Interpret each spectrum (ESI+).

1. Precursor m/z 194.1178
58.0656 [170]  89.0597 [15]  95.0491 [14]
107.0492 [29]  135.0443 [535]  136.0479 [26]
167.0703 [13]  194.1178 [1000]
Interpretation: C11H16NO2+; most likely C11H16NO2 as [M]+. No structure assigned. Estimated probability 0.88. RT 4.4 min.
Candidates for C11H16NO2 [M]+, with the chance of each: (4-carboxyphenyl)methyl-trimethylazanium, C[N+](C)(C)Cc1ccc(C(=O)O)cc1 0.57; (3-carboxyphenyl)methyl-trimethylazanium, C[N+](C)(C)Cc1cccc(C(=O)O)c1 0.06; none of these 0.37
Annotated peaks: 58.0656 C3H8N+; 107.0492 C7H7O+; 135.0443 C8H7O2+; 194.1178 precursor

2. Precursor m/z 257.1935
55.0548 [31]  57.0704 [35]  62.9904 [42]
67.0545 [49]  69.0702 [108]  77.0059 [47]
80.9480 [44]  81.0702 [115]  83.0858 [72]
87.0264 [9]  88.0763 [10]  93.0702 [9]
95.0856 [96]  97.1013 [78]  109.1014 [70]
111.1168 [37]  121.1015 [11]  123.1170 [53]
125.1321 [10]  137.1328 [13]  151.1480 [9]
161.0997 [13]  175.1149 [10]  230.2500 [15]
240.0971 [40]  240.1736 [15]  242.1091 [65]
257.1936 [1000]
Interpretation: Candidate ion formulas, none certain: C15H29OS+ (79% of fragment height). Under C15H29OS+: assigned ions: 175.1149 C9H19OS+, 161.0997 C8H17OS+, 151.1480 C11H19+, 137.1328 C10H17+, 125.1321 C9H17+, 123.1170 C9H15+, 121.1015 C9H13+, 111.1168 C8H15+, 109.1014 C8H13+, 97.1013 C7H13+, 95.0856 C7H11+, 93.0702 C7H9+, 87.0264 C4H7S+, 83.0858 C6H11+, 81.0702 C6H9+, 77.0059 C2H5OS+, 69.0702 C5H9+, 67.0545 C5H7+, 62.9904 CH3OS+, 57.0704 C4H9+, 55.0548 C4H7+. RT 4.4 min.

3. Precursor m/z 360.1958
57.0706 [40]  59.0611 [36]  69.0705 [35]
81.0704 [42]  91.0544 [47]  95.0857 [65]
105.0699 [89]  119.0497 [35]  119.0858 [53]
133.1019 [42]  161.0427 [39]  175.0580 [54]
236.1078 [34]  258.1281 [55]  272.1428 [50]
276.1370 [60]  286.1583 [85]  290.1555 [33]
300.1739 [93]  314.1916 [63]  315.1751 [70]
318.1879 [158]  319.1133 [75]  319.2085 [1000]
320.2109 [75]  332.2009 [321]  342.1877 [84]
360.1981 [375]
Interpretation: Neutral losses: CO to 332.2009. Small ions: 119.0858 C9H11+, 105.0699 C8H9+, 95.0857 C7H11+. RT 4.5 min.

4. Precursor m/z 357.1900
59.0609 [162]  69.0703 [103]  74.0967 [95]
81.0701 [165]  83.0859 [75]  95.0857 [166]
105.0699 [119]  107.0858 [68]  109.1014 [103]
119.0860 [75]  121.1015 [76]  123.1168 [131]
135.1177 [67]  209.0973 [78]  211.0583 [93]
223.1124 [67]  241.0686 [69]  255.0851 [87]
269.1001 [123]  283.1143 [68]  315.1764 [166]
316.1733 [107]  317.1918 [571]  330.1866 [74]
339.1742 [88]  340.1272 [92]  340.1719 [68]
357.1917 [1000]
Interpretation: Small ions: 123.1168 C9H15+, 121.1015 C9H13+, 119.0860 C9H11+, 109.1014 C8H13+, 107.0858 C8H11+, 105.0699 C8H9+, 95.0857 C7H11+, 83.0859 C6H11+, 81.0701 C6H9+, 74.0967 C4H12N+, 69.0703 C5H9+, 59.0609 C2H7N2+. RT 4.5 min.

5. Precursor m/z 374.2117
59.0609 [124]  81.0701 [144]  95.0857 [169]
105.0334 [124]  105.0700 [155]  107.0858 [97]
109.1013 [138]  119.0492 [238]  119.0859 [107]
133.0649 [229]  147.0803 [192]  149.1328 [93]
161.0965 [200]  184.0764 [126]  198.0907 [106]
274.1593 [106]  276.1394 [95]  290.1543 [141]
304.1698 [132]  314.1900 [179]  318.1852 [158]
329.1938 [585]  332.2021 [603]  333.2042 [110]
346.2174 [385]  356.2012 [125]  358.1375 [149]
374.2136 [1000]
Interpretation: Tentative composition C25H28NO2+. Estimated probability 0.67. RT 4.5 min.
Annotated peaks: 81.0701 C6H9+; 95.0857 C7H11+; 105.0334 C7H5O+; 105.0700 C8H9+; 107.0858 C8H11+; 109.1013 C8H13+; 119.0492 C8H7O+; 119.0859 C9H11+; 133.0649 C9H9O+; 147.0803 C10H11O+; 149.1328 C11H17+; 161.0965 C11H13O+; 184.0764 C12H10NO+; 198.0907 C13H12NO+; 274.1593 C20H20N+; 276.1394 C19H18NO+; 290.1543 C20H20NO+; 304.1698 C21H22NO+; 314.1900 C23H24N+; 318.1852 C22H24NO+; 332.2021 C23H26NO+; 346.2174 C24H28NO+; 356.2012 C25H26NO+; 374.2136 precursor

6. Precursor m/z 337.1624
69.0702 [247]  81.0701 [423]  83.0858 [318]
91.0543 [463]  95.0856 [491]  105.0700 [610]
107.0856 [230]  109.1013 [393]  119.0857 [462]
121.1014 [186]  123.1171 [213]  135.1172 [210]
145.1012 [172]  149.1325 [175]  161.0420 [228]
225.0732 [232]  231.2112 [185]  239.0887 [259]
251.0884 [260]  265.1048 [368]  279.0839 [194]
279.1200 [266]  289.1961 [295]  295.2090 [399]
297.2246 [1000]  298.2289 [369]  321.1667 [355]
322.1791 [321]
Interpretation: Tentative composition C16H26NaO6+. Estimated probability 0.57. RT 4.6 min.
Annotated peaks: 69.0702 C5H9+; 81.0701 C6H9+; 83.0858 C6H11+; 91.0543 C7H7+; 95.0856 C7H11+; 105.0700 C8H9+; 107.0856 C8H11+; 109.1013 C8H13+; 119.0857 C9H11+; 121.1014 C9H13+; 123.1171 C9H15+; 135.1172 C10H15+; 145.1012 C11H13+; 149.1325 C11H17+; 161.0420 C4H10NaO5+; 225.0732 C9H14NaO5+; 239.0887 C10H16NaO5+; 251.0884 C11H16NaO5+; 265.1048 C12H18NaO5+; 279.0839 C12H16NaO6+; 279.1200 C13H20NaO5+

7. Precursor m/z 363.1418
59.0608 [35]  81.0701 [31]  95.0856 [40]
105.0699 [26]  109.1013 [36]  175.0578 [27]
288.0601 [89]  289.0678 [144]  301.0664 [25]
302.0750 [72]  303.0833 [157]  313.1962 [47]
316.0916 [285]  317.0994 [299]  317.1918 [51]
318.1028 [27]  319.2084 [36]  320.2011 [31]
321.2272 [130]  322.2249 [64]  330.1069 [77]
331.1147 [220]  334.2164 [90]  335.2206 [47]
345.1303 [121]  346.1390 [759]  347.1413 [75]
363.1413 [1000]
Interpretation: Neutral losses: H2O to 345.1303, CH4O to 331.1147, C2H6O to 317.0994. Candidate ion formulas, none certain: C12H28O10P+ (66% of fragment height); C17H24NaO7+ (66% of fragment height); C23H23O2S+ (70% of fragment height). The first would be C12H27O10P as [M+H]+. Under C12H28O10P+: fragment formulas: 345.1303 C12H26O9P+, 331.1147 C11H24O9P+, 317.0994 C10H22O9P+, 303.0833 C9H20O9P+, 289.0678 C8H18O9P+, 109.1013 C8H13+, 95.0856 C7H11+, 81.0701 C6H9+. RT 4.6 min.

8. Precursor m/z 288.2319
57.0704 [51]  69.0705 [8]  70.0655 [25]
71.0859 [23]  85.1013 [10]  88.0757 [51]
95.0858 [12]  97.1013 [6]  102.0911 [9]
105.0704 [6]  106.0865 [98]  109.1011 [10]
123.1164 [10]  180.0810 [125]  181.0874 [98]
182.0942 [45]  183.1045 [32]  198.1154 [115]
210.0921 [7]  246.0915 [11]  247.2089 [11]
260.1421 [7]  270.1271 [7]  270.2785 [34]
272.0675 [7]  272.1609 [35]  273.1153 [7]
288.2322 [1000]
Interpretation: Small ions: 123.1164 C9H15+, 109.1011 C8H13+, 97.1013 C7H13+, 95.0858 C7H11+, 88.0757 C4H10NO+, 85.1013 C6H13+, 71.0859 C5H11+, 70.0655 C4H8N+, 69.0705 C5H9+, 57.0704 C4H9+. Often a marker: 70.0655 (proline immonium); isomers are possible. RT 4.6 min.

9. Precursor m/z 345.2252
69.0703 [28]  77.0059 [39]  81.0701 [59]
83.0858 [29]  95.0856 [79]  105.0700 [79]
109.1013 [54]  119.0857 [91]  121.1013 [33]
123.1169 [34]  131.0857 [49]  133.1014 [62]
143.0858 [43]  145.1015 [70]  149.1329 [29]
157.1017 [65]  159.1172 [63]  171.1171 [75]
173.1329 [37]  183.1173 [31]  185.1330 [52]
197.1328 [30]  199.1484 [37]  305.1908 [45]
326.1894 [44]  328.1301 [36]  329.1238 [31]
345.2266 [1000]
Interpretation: Candidate ion formulas, none certain: C22H33OS+ (87% of fragment height). Under C22H33OS+: fragments: 199.1484 C15H19+, 197.1328 C15H17+, 185.1330 C14H17+, 183.1173 C14H15+, 173.1329 C13H17+, 171.1171 C13H15+, 159.1172 C12H15+, 157.1017 C12H13+, 149.1329 C11H17+, 145.1015 C11H13+, 143.0858 C11H11+, 133.1014 C10H13+, 131.0857 C10H11+, 123.1169 C9H15+, 121.1013 C9H13+, 119.0857 C9H11+, 109.1013 C8H13+, 105.0700 C8H9+, 95.0856 C7H11+, 83.0858 C6H11+, 81.0701 C6H9+, 77.0059 C2H5OS+, 69.0703 C5H9+. RT 4.6 min.

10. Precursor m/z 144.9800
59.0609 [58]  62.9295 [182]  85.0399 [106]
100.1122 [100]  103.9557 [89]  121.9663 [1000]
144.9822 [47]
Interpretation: Unknown. RT 4.6 min.

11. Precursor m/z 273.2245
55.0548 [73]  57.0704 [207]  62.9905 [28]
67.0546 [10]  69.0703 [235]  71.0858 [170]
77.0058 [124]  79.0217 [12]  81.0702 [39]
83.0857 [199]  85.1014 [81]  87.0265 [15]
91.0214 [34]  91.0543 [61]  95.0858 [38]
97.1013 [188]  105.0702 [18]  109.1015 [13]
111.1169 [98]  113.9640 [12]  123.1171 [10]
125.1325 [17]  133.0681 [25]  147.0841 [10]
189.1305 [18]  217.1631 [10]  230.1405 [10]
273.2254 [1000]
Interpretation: Candidate ion formulas, none certain: C16H33OS+ (100% of fragment height). The first would be C16H32OS as [M+H]+. Under C16H33OS+: fragments: 217.1631 C12H25OS+, 189.1305 C10H21OS+, 147.0841 C7H15OS+, 133.0681 C6H13OS+, 125.1325 C9H17+, 123.1171 C9H15+, 111.1169 C8H15+, 109.1015 C8H13+, 97.1013 C7H13+, 95.0858 C7H11+, 91.0214 C3H7OS+, 87.0265 C4H7S+, 85.1014 C6H13+, 83.0857 C6H11+, 81.0702 C6H9+, 79.0217 C2H7OS+, 77.0058 C2H5OS+, 71.0858 C5H11+, 69.0703 C5H9+, 67.0546 C5H7+, 62.9905 CH3OS+, 57.0704 C4H9+, 55.0548 C4H7+. RT 4.8 min.

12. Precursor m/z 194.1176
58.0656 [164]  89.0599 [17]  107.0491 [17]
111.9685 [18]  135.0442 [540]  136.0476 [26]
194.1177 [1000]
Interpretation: C11H16NO2+; most likely C11H16NO2 as [M]+. No structure assigned. Estimated probability 0.88. RT 4.8 min.
Candidates for C11H16NO2 [M]+, with the chance of each: (4-carboxyphenyl)methyl-trimethylazanium, C[N+](C)(C)Cc1ccc(C(=O)O)cc1 0.57; (3-carboxyphenyl)methyl-trimethylazanium, C[N+](C)(C)Cc1cccc(C(=O)O)c1 0.06; none of these 0.37
Annotated peaks: 58.0656 C3H8N+; 135.0442 C8H7O2+; 194.1177 precursor

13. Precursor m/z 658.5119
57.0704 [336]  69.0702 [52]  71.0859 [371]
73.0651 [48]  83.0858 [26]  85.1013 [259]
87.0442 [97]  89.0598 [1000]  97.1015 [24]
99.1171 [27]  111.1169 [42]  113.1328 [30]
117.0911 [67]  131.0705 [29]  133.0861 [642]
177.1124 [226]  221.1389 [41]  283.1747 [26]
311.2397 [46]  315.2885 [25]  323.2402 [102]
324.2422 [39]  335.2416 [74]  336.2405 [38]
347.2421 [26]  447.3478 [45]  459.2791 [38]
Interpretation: [M+NH4]+ of C33H68O11; a weak lead is C13-Alcohol-10-ethoxylate, CCCCCCCCCCCCCOCCOCCOCCOCCOCCOCCOCCOCCOCCOCCO or something close to it. Class: Organooxygen compounds. Estimated probability 0.52. RT 4.8 min.
Candidates for C33H68O11 [M+NH4]+, with the chance of each: C13-Alcohol-10-ethoxylate, CCCCCCCCCCCCCOCCOCCOCCOCCOCCOCCOCCOCCOCCOCCO 0.38; CC(C)CCCCCCCCCCOCCOCCOCCOCCOCCOCCOCCOCCOCCOCCO 0.04; none of these 0.58
Annotated peaks: 57.0704 C4H9+; 69.0702 C5H9+; 71.0859 C5H11+; 73.0651 C4H9O+; 85.1013 C6H13+; 87.0442 C4H7O2+; 89.0598 C4H9O2+; 111.1169 C8H15+; 117.0911 C6H13O2+; 133.0861 C6H13O3+; 177.1124 C8H17O4+; 221.1389 C10H21O5+

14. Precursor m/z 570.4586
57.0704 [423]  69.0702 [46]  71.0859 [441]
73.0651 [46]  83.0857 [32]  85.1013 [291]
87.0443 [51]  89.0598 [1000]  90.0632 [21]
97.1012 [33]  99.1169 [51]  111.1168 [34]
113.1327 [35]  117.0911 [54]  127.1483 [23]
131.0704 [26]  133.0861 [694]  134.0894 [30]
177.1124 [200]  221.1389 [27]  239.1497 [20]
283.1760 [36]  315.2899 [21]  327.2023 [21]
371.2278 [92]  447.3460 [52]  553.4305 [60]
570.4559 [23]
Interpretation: [M+NH4]+ of C29H60O9; a weak lead is CCCCCCCCCCCCCOCCOCCOCCOCCOCCOCCOCCOCCO or something close to it. Class: Organooxygen compounds. Estimated probability 0.52. RT 4.9 min.
Candidates for C29H60O9 [M+NH4]+, with the chance of each: CCCCCCCCCCCCCOCCOCCOCCOCCOCCOCCOCCOCCO 0.41; CC(C)CCCCCCCCCCOCCOCCOCCOCCOCCOCCOCCOCCO 0.10; none of these 0.49
Annotated peaks: 57.0704 C4H9+; 69.0702 C5H9+; 71.0859 C5H11+; 73.0651 C4H9O+; 85.1013 C6H13+; 87.0443 C4H7O2+; 89.0598 C4H9O2+; 99.1169 C7H15+; 117.0911 C6H13O2+; 133.0861 C6H13O3+; 177.1124 C8H17O4+; 371.2278 C16H35O9+; 553.4305 C29H61O9+; 570.4559 precursor

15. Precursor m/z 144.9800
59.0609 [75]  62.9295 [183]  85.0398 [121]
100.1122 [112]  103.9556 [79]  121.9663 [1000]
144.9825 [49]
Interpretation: No annotation. RT 4.9 min.

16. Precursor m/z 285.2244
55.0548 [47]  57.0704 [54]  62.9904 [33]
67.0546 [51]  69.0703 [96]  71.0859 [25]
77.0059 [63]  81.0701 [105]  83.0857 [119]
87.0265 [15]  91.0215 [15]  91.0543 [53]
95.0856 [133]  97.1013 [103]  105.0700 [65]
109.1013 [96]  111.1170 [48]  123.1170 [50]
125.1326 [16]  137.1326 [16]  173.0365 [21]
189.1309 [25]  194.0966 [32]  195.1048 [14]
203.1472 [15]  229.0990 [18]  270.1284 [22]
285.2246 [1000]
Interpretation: C17H33OS+; most likely C17H32OS as [M+H]+. No structure assigned. This scan alone may not settle the call. Estimated probability 0.77. RT 5.0 min.
Annotated peaks: 55.0548 C4H7+; 57.0704 C4H9+; 62.9904 CH3OS+; 67.0546 C5H7+; 69.0703 C5H9+; 71.0859 C5H11+; 77.0059 C2H5OS+; 81.0701 C6H9+; 83.0857 C6H11+; 87.0265 C4H7S+; 91.0215 C3H7OS+; 91.0543 C7H7+; 95.0856 C7H11+; 97.1013 C7H13+; 105.0700 C8H9+; 109.1013 C8H13+; 111.1170 C8H15+; 123.1170 C9H15+; 125.1326 C9H17+; 137.1326 C10H17+; 189.1309 C10H21OS+; 203.1472 C11H23OS+; 285.2246 precursor

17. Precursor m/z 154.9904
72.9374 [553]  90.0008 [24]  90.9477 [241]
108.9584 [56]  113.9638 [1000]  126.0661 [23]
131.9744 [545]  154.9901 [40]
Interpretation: Likely inorganic or metal-containing ion. Estimated probability 0.80. RT 5.0 min.

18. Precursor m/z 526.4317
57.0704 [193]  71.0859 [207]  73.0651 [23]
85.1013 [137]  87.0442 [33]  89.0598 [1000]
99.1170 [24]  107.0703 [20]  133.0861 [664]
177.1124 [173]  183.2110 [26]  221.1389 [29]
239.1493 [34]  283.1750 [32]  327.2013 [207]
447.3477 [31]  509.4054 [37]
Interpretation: [M+NH4]+ of C27H56O8; a weak lead is CCCCCCCCCCCCCOCCOCCOCCOCCOCCOCCOCCO or something close to it. Class: Organooxygen compounds. Estimated probability 0.70. RT 5.1 min.
Candidates for C27H56O8 [M+NH4]+, with the chance of each: CCCCCCCCCCCCCOCCOCCOCCOCCOCCOCCOCCO 0.70; CC(C)CCCCCCCCCCOCCOCCOCCOCCOCCOCCOCCO 0.04; none of these 0.26
Annotated peaks: 57.0704 C4H9+; 71.0859 C5H11+; 85.1013 C6H13+; 327.2013 C14H31O8+

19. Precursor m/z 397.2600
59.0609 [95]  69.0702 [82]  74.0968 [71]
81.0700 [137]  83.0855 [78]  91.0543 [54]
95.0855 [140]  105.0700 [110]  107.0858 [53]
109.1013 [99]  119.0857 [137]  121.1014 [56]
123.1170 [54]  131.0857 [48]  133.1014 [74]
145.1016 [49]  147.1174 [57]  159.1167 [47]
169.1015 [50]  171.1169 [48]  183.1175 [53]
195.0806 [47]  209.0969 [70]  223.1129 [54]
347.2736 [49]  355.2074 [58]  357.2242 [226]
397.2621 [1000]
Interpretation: Small ions: 171.1169 C13H15+, 169.1015 C13H13+, 159.1167 C12H15+, 147.1174 C11H15+, 145.1016 C11H13+, 133.1014 C10H13+, 131.0857 C10H11+, 123.1170 C9H15+, 121.1014 C9H13+, 119.0857 C9H11+, 109.1013 C8H13+, 107.0858 C8H11+, 105.0700 C8H9+, 95.0855 C7H11+, 91.0543 C7H7+, 83.0855 C6H11+, 81.0700 C6H9+, 74.0968 C4H12N+, 69.0702 C5H9+, 59.0609 C2H7N2+. Often a marker: 91.0543 (benzyl or tropylium); isomers are possible. RT 5.1 min.

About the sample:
Source given for the study: environmental samples
Instrument: Q Exactive
Study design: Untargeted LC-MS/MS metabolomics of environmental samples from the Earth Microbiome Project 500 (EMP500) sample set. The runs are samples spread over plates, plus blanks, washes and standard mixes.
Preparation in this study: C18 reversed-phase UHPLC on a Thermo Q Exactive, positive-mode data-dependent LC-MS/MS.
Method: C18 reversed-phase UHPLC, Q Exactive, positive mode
Study: EMP 500 Metabolomics
